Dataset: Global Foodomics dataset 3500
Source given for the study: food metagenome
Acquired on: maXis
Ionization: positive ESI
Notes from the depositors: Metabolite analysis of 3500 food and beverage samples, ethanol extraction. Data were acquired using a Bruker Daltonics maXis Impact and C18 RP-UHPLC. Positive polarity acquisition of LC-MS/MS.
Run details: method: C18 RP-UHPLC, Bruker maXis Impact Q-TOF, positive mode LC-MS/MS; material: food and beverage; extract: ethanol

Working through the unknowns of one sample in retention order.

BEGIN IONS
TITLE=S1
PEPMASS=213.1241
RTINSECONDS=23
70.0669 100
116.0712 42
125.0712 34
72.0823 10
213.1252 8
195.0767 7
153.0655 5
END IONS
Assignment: Composition C10H17N2O3+; not identified further. This scan alone may not settle the call. Some main peaks are unassigned, so the spectrum may be mixed.

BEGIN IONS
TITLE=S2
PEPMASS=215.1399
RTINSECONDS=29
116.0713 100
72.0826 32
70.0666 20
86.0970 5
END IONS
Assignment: Likely formula C10H18N2O3 ([M+H]+, ion C10H19N2O3+). Likely class: Carboxylic acids and derivatives. This scan alone may not settle the call. (p = 0.84).
Fragment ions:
  86.0970 = C5H12N+
  116.0713 = C5H10NO2+ (loss of C5H9NO)
Chance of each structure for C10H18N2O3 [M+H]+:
  Valylproline, CC(C)C(N)C(=O)N1CCCC1C(=O)O (23%)
  1-[2-(propan-2-ylamino)acetyl]pyrrolidine-2-carboxylic acid, CC(C)NCC(=O)N1CCCC1C(=O)O (3%)
  not listed (74%)

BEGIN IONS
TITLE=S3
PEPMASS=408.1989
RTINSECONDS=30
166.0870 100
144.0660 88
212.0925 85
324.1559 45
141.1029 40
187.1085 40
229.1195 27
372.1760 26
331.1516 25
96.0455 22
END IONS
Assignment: Likely formula C16H29N3O9 ([M+H]+, ion C16H30N3O9+). (p = 0.78).
Fragment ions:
  96.0455 = C5H6NO+
  141.1029 = C7H13N2O+
  144.0660 = C6H10NO3+
  166.0870 = C9H12NO2+
  187.1085 = C8H15N2O3+
  212.0925 = C10H14NO4+
  229.1195 = C10H17N2O4+
  324.1559 = C15H22N3O5+ (loss of CH8O4)
  331.1516 = C14H23N2O7+ (loss of C2H7NO2)

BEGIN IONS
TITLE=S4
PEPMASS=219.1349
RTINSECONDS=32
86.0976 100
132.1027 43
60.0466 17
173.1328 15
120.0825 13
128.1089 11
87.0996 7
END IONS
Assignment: Likely formula C9H18N2O4 ([M+H]+, ion C9H19N2O4+). Likely class: Carboxylic acids and derivatives. This scan alone may not settle the call. (p = 0.93).
Fragment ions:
  86.0976 = C5H12N+
  132.1027 = C6H14NO2+ (loss of C3H5NO2)
Chance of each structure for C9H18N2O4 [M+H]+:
  Serylleucine, CC(C)CC(NC(=O)C(N)CO)C(=O)O (17%)
  Ser-Ile, CCC(C)C(NC(=O)C(N)CO)C(=O)O (5%)
  Leu-Ser, CC(C)CC(N)C(=O)NC(CO)C(=O)O (3%)
  not listed (75%)

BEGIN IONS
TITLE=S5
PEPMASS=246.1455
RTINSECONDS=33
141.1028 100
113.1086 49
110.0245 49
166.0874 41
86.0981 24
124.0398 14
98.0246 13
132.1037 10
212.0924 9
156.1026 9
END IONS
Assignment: [M+H]+ of C10H19N3O4; a weak lead is Asn-Leu, CC(C)CC(NC(=O)C(N)CC(N)=O)C(=O)O or something close to it. Likely class: Carboxylic acids and derivatives. (p = 0.64).
Fragment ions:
  98.0246 = C4H4NO2+
  110.0245 = C5H4NO2+
  113.1086 = C6H13N2+
  124.0398 = C6H6NO2+
  141.1028 = C7H13N2O+
  156.1026 = C8H14NO2+ (loss of C2H6N2O2)
  166.0874 = C9H12NO2+ (loss of CH8N2O2)
Chance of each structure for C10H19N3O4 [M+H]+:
  Asn-Leu, CC(C)CC(NC(=O)C(N)CC(N)=O)C(=O)O (64%)
  Asparaginyl-Isoleucine, CCC(C)C(NC(=O)C(N)CC(N)=O)C(=O)O (4%)
  not listed (32%)

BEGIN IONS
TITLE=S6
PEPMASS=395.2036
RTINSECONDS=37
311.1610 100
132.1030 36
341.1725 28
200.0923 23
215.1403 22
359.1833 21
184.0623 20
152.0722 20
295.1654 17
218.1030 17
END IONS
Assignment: Likely formula C16H30N2O9 ([M+H]+, ion C16H31N2O9+). Likely class: Carboxylic acids and derivatives. (p = 0.85).
Fragment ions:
  132.1030 = C6H14NO2+
  152.0722 = C8H10NO2+
  184.0623 = C8H10NO4+
  200.0923 = C9H14NO4+
  215.1403 = C10H19N2O3+
  218.1030 = C9H16NO5+
  295.1654 = C15H23N2O4+
  311.1610 = C15H23N2O5+ (loss of CH8O4)
  341.1725 = C16H25N2O6+ (loss of 3 H2O)
  359.1833 = C16H27N2O7+ (loss of 2 H2O)

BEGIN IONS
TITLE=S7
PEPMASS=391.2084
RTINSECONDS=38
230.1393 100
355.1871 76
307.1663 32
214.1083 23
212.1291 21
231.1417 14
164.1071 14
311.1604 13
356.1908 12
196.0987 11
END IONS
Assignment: Likely formula C17H30N2O8 ([M+H]+, ion C17H31N2O8+). Likely class: Carboxylic acids and derivatives. (p = 0.82).
Fragment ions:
  164.1071 = C10H14NO+
  196.0987 = C10H14NO3+
  212.1291 = C11H18NO3+
  214.1083 = C10H16NO4+
  230.1393 = C11H20NO4+
  307.1663 = C16H23N2O4+ (loss of CH8O4)
  311.1604 = C15H23N2O5+ (loss of C2H8O3)
  355.1871 = C17H27N2O6+ (loss of 2 H2O)

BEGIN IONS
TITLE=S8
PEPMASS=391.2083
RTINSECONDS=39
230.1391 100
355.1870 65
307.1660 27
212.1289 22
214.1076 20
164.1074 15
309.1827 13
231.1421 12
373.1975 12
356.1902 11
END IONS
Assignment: Likely formula C17H30N2O8 ([M+H]+, ion C17H31N2O8+). Likely class: Carboxylic acids and derivatives. (p = 0.83).
Fragment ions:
  164.1074 = C10H14NO+
  212.1289 = C11H18NO3+
  214.1076 = C10H16NO4+
  230.1391 = C11H20NO4+
  307.1660 = C16H23N2O4+ (loss of CH8O4)
  309.1827 = C16H25N2O4+ (loss of CH6O4)
  355.1870 = C17H27N2O6+ (loss of 2 H2O)
  373.1975 = C17H29N2O7+ (loss of H2O)

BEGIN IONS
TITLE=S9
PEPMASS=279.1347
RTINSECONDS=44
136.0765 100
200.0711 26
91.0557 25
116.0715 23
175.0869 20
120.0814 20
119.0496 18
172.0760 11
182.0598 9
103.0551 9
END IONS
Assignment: Likely tyrosyl-proline, NC(Cc1ccc(O)cc1)C(=O)N1CCCC1C(=O)O or a close isomer (C14H18N2O4, [M+H]+). Likely class: Carboxylic acids and derivatives. (p = 0.88).
Fragment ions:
  91.0557 = C7H7+
  103.0551 = C8H7+
  116.0715 = C5H10NO2+
  119.0496 = C8H7O+
  120.0814 = C8H10N+
  136.0765 = C8H10NO+
  172.0760 = C11H10NO+
  175.0869 = C10H11N2O+
  182.0598 = C12H8NO+ (loss of C2H11NO3)
  200.0711 = C12H10NO2+ (loss of C2H9NO2)
Chance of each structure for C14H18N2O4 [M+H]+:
  tyrosyl-proline, NC(Cc1ccc(O)cc1)C(=O)N1CCCC1C(=O)O (88%)
  not listed (12%)

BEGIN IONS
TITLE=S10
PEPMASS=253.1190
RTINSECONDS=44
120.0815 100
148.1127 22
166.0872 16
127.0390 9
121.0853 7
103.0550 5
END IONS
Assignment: [M+H]+ of C12H16N2O4; a weak lead is Ser-phe, NC(CO)C(=O)NC(Cc1ccccc1)C(=O)O or something close to it. Likely class: Carboxylic acids and derivatives. (p = 0.66).
Fragment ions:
  103.0550 = C8H7+
  120.0815 = C8H10N+
  127.0390 = C6H7O3+
  148.1127 = C10H14N+
  166.0872 = C9H12NO2+ (loss of C3H5NO2)
Chance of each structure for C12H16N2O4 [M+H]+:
  Ser-phe, NC(CO)C(=O)NC(Cc1ccccc1)C(=O)O (39%)
  H-Phe-Ser-OH, NC(Cc1ccccc1)C(=O)NC(CO)C(=O)O (3%)
  not listed (58%)

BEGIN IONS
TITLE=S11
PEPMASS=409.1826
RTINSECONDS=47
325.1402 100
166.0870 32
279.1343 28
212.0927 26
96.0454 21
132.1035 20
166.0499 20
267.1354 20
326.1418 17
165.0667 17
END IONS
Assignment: Ion formula probably C16H29N2O10+. (p = 0.52).
Fragment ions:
  96.0454 = C5H6NO+
  132.1035 = C6H14NO2+
  165.0667 = C8H9N2O2+
  166.0499 = C8H8NO3+
  166.0870 = C9H12NO2+
  212.0927 = C10H14NO4+
  267.1354 = C13H19N2O4+
  279.1343 = C14H19N2O4+
  325.1402 = C15H21N2O6+ (loss of CH8O4)
Chance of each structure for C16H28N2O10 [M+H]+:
  CC(C)CC(NC(=O)C(CC(=O)O)NCC(=O)C(O)C(O)C(O)CO)C(=O)O (in silico) (6%)
  N-(1-deoxyfructos-1-yl)-isoleucyl-aspartate, CCC(C)C(NCC1(O)OCC(O)C(O)C1O)C(=O)NC(CC(=O)O)C(=O)O (4%)
  not listed (90%)

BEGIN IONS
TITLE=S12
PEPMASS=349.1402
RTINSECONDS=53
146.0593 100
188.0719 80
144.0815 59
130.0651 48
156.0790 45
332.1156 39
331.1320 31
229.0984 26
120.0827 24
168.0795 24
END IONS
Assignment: Likely formula C17H20N2O6 ([M+H]+, ion C17H21N2O6+). (p = 0.92).
Fragment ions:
  130.0651 = C9H8N+
  144.0815 = C10H10N+
  168.0795 = C9H12O3+•
  188.0719 = C11H10NO2+
  229.0984 = C13H13N2O2+
  331.1320 = C17H19N2O5+ (loss of H2O)
  332.1156 = C17H18NO6+ (loss of NH3)

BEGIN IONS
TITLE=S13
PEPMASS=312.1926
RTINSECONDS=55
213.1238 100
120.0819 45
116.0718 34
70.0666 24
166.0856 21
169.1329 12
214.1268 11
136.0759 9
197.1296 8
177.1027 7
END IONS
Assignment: Likely Val-pro-pro, CC(C)C(N)C(=O)N1CCCC1C(=O)N1CCCC1C(=O)O or a close isomer (C15H25N3O4, [M+H]+). Likely class: Polypeptides. (p = 0.71).
Fragment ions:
  116.0718 = C5H10NO2+
  120.0819 = C8H10N+
  136.0759 = C8H10NO+
  177.1027 = C10H13N2O+
  197.1296 = C10H17N2O2+
  213.1238 = C10H17N2O3+ (loss of C5H9NO)
Chance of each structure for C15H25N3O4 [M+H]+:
  Val-pro-pro, CC(C)C(N)C(=O)N1CCCC1C(=O)N1CCCC1C(=O)O (71%)
  not listed (29%)

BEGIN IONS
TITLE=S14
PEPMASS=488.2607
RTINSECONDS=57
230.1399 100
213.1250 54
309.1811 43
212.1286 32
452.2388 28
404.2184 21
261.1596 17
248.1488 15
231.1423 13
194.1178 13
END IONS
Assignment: Likely formula C22H37N3O9 ([M+H]+, ion C22H38N3O9+). (p = 0.82).
Fragment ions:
  194.1178 = C11H16NO2+
  212.1286 = C11H18NO3+
  213.1250 = C10H17N2O3+
  230.1399 = C11H20NO4+
  261.1596 = C15H21N2O2+
  309.1811 = C16H25N2O4+
  404.2184 = C21H30N3O5+ (loss of CH8O4)
  452.2388 = C22H34N3O7+ (loss of 2 H2O)
Chance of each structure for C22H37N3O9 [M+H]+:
  CC(C)CC(NCC(=O)C(O)C(O)C(O)CO)C(=O)N1CCCC1C(=O)N1CCCC1C(=O)O (in silico) (9%)
  CCC(C)C(NCC(=O)C(O)C(O)C(O)CO)C(=O)N1CCCC1C(=O)N1CCCC1C(=O)O (in silico) (5%)
  not listed (86%)

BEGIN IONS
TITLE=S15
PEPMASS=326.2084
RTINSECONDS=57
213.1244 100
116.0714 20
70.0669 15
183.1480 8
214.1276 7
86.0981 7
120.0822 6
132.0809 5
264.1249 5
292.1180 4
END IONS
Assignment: Likely formula C16H27N3O4 ([M+H]+, ion C16H28N3O4+). Likely class: Polypeptides. This scan alone may not settle the call. (p = 0.84).
Fragment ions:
  116.0714 = C5H10NO2+
  120.0822 = C8H10N+
  132.0809 = C9H10N+
  213.1244 = C10H17N2O3+
Chance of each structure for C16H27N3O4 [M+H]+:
  Ile-Pro-Pro, CCC(C)C(N)C(=O)N1CCCC1C(=O)N1CCCC1C(=O)O (45%)
  Leu-Pro-Pro, CC(C)CC(N)C(=O)N1CCCC1C(=O)N1CCCC1C(=O)O (10%)
  not listed (45%)

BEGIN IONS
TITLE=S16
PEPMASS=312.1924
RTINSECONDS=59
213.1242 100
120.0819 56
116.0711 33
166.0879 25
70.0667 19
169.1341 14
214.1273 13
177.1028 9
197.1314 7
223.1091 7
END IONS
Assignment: Likely Val-pro-pro, CC(C)C(N)C(=O)N1CCCC1C(=O)N1CCCC1C(=O)O or a close isomer (C15H25N3O4, [M+H]+). Likely class: Polypeptides. (p = 0.71).
Fragment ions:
  116.0711 = C5H10NO2+
  120.0819 = C8H10N+
  166.0879 = C9H12NO2+
  169.1341 = C9H17N2O+
  177.1028 = C10H13N2O+
  213.1242 = C10H17N2O3+ (loss of C5H9NO)
  223.1091 = C11H15N2O3+ (loss of C4H11NO)
Chance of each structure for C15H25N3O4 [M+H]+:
  Val-pro-pro, CC(C)C(N)C(=O)N1CCCC1C(=O)N1CCCC1C(=O)O (71%)
  not listed (29%)

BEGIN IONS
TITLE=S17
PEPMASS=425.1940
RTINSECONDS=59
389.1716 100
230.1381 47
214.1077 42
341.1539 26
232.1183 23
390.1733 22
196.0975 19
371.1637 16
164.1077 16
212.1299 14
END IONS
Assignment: Ion formula probably C20H29N2O8+. (p = 0.52).
Fragment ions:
  164.1077 = C10H14NO+
  196.0975 = C10H14NO3+
  212.1299 = C11H18NO3+
  214.1077 = C10H16NO4+
  232.1183 = C10H18NO5+
  371.1637 = C20H23N2O5+ (loss of 3 H2O)
  389.1716 = C20H25N2O6+ (loss of 2 H2O)
Chance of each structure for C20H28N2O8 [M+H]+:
  O=C(O)C(Cc1ccccc1)NC(=O)C1CCCN1CC1(O)OC(CO)C(O)C1O (in silico) (9%)
  O=C(O)C(Cc1ccccc1)NC(=O)C1CCCN1CC(=O)C(O)C(O)C(O)CO (in silico) (4%)
  not listed (87%)

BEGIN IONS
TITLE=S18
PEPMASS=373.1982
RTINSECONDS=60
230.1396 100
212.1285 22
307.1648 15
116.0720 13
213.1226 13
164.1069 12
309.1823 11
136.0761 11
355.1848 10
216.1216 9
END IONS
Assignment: Likely formula C17H28N2O7 ([M+H]+, ion C17H29N2O7+). Likely class: Carboxylic acids and derivatives. (p = 0.87).
Fragment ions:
  116.0720 = C5H10NO2+
  136.0761 = C8H10NO+
  164.1069 = C10H14NO+
  212.1285 = C11H18NO3+
  230.1396 = C11H20NO4+
  309.1823 = C16H25N2O4+ (loss of CH2O2 + H2O)

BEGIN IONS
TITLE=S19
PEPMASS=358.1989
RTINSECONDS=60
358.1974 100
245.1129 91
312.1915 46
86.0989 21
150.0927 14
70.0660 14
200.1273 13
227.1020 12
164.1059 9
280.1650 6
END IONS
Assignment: Likely formula C16H27N3O6 ([M+H]+, ion C16H28N3O6+).

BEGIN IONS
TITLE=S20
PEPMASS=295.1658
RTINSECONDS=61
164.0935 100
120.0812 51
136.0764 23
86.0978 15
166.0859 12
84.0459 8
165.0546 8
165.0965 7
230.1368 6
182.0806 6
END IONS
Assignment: Likely H-Leu-Tyr-OH, CC(C)CC(N)C(=O)NC(Cc1ccc(O)cc1)C(=O)O or a close isomer (C15H22N2O4, [M+H]+). Likely class: Carboxylic acids and derivatives. (p = 0.70).
Fragment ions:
  86.0978 = C5H12N+
  120.0812 = C8H10N+
  136.0764 = C8H10NO+
  164.0935 = C6H14NO4+
  165.0546 = C9H9O3+
Chance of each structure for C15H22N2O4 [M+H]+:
  H-Leu-Tyr-OH, CC(C)CC(N)C(=O)NC(Cc1ccc(O)cc1)C(=O)O (15%)
  Ile-Tyr, CCC(C)C(N)C(=O)NC(Cc1ccc(O)cc1)C(=O)O (8%)
  2-(6-aminohexanoylamino)-3-(4-hydroxyphenyl)propanoic acid, NCCCCCC(=O)NC(Cc1ccc(O)cc1)C(=O)O (4%)
  not listed (73%)

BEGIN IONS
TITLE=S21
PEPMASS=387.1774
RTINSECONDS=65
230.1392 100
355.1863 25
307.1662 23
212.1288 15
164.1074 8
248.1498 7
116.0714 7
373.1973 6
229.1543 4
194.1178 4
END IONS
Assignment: Ranked ion formulas (unconfirmed): C17H27N2O8+ (87% of fragment height). Small ions: 116.0714 C5H10NO2+.

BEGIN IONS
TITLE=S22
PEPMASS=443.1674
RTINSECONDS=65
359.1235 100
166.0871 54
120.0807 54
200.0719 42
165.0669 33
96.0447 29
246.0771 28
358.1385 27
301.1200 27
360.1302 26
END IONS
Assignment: Ranked ion formulas (unconfirmed): C19H27N2O10+ (92% of fragment height). Small ions: 120.0807 C8H10N+.

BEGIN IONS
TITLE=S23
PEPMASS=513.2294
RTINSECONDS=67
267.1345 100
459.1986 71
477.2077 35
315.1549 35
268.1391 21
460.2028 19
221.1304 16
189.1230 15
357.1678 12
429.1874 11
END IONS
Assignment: Likely formula C20H36N2O13 ([M+H]+, ion C20H37N2O13+). (p = 0.76).
Fragment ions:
  221.1304 = C12H17N2O2+
  267.1345 = C13H19N2O4+
  315.1549 = C14H23N2O6+
  429.1874 = C19H29N2O9+ (loss of CH8O4)
  459.1986 = C20H31N2O10+ (loss of 3 H2O)
  477.2077 = C20H33N2O11+ (loss of 2 H2O)

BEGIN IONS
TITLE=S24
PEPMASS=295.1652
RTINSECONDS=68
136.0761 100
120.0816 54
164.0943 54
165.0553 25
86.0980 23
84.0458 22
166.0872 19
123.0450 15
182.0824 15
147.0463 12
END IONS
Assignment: [M+H]+ of C15H22N2O4; a weak lead is H-Leu-Tyr-OH, CC(C)CC(N)C(=O)NC(Cc1ccc(O)cc1)C(=O)O or something close to it. Likely class: Carboxylic acids and derivatives. (p = 0.68).
Fragment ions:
  84.0458 = C4H6NO+
  120.0816 = C8H10N+
  123.0450 = C7H7O2+
  136.0761 = C8H10NO+
  164.0943 = C9H12N2O+•
  165.0553 = C9H9O3+
  166.0872 = C9H12NO2+
  182.0824 = C9H12NO3+
Chance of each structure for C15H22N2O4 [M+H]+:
  H-Leu-Tyr-OH, CC(C)CC(N)C(=O)NC(Cc1ccc(O)cc1)C(=O)O (14%)
  Ile-Tyr, CCC(C)C(N)C(=O)NC(Cc1ccc(O)cc1)C(=O)O (8%)
  2-(6-aminohexanoylamino)-3-(4-hydroxyphenyl)propanoic acid, NCCCCCC(=O)NC(Cc1ccc(O)cc1)C(=O)O (4%)
  not listed (74%)

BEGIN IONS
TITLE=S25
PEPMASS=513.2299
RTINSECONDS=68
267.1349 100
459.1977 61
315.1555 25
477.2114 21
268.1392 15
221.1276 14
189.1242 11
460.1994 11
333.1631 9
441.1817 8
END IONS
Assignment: Likely formula C20H36N2O13 ([M+H]+, ion C20H37N2O13+). (p = 0.76).
Fragment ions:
  189.1242 = C8H17N2O3+
  267.1349 = C13H19N2O4+
  315.1555 = C14H23N2O6+
  459.1977 = C20H31N2O10+ (loss of 3 H2O)
  477.2114 = C20H33N2O11+ (loss of 2 H2O)

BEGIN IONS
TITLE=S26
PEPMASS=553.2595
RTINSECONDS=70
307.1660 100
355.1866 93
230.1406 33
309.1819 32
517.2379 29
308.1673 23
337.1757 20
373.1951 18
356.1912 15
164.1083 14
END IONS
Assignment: Ranked ion formulas (unconfirmed): C27H41N2O8S+ (93% of fragment height). Losses from the precursor: 2 H2O to 517.2379, C6H12O6 to 373.1951. Small ions: 164.1083 C10H14NO+.

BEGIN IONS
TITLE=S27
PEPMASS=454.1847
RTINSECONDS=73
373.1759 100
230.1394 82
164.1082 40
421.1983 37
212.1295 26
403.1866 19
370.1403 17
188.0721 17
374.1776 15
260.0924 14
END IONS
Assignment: Small ions: 164.1082 C10H14NO+.

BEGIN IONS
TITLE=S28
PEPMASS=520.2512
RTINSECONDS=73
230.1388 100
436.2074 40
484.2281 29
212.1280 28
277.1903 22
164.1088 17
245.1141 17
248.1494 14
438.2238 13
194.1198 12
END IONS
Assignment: Likely formula C22H37N3O11 ([M+H]+, ion C22H38N3O11+). Likely class: Carboxylic acids and derivatives. (p = 0.75).
Fragment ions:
  212.1280 = C11H18NO3+
  230.1388 = C11H20NO4+
  245.1141 = C10H17N2O5+
  248.1494 = C11H22NO5+
  438.2238 = C21H32N3O7+ (loss of CH6O4)

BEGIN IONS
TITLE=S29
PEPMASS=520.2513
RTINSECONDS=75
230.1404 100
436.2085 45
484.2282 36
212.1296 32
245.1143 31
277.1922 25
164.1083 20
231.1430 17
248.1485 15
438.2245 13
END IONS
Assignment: Likely formula C22H37N3O11 ([M+H]+, ion C22H38N3O11+). Likely class: Carboxylic acids and derivatives. (p = 0.74).
Fragment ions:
  164.1083 = C10H14NO+
  212.1296 = C11H18NO3+
  230.1404 = C11H20NO4+
  245.1143 = C10H17N2O5+
  277.1922 = C16H25N2O2+
  436.2085 = C21H30N3O7+ (loss of CH8O4)
  438.2245 = C21H32N3O7+ (loss of CH6O4)

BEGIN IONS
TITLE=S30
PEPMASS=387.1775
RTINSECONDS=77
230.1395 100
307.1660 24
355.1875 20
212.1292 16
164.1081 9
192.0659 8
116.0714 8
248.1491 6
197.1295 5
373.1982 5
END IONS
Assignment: Ranked ion formulas (unconfirmed): C17H27N2O8+ (96% of fragment height). Small ions: 164.1081 C10H14NO+, 116.0714 C5H10NO2+.

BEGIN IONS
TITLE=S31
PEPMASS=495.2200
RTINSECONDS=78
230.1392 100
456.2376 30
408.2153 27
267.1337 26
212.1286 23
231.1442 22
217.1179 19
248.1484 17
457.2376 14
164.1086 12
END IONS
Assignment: Likely formula C20H34N2O12 ([M+H]+, ion C20H35N2O12+). This scan alone may not settle the call. (p = 0.72).
Fragment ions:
  164.1086 = C10H14NO+
  212.1286 = C11H18NO3+
  230.1392 = C11H20NO4+
  267.1337 = C13H19N2O4+

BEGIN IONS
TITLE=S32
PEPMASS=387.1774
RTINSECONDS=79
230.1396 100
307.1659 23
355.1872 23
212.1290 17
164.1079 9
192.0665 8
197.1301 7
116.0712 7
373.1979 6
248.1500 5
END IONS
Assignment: Ranked ion formulas (unconfirmed): C17H27N2O8+ (96% of fragment height). Small ions: 116.0712 C5H10NO2+.

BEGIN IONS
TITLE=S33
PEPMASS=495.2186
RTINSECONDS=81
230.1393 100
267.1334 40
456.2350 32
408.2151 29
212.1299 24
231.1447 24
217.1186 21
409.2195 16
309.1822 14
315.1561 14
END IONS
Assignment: Ion formula probably C20H35N2O12+. This scan alone may not settle the call. (p = 0.72).
Fragment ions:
  212.1299 = C11H18NO3+
  217.1186 = C9H17N2O4+
  230.1393 = C11H20NO4+
  309.1822 = C16H25N2O4+
  315.1561 = C14H23N2O6+
  409.2195 = C17H33N2O9+ (loss of C3H2O3)

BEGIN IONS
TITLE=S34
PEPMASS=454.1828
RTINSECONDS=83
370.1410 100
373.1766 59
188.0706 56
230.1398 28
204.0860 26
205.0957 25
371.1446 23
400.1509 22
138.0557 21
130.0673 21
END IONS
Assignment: Losses from the precursor: 3 H2O to 400.1509.
